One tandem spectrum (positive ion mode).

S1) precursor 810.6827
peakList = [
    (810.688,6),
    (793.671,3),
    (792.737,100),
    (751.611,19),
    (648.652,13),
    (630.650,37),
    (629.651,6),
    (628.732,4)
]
The ion is C48H92NO8+. This scan alone may not settle the call. Much of the strong signal is not assigned to this ion. Retention 23.3 min.

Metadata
MS platform: LTQ Velos ETD
Sample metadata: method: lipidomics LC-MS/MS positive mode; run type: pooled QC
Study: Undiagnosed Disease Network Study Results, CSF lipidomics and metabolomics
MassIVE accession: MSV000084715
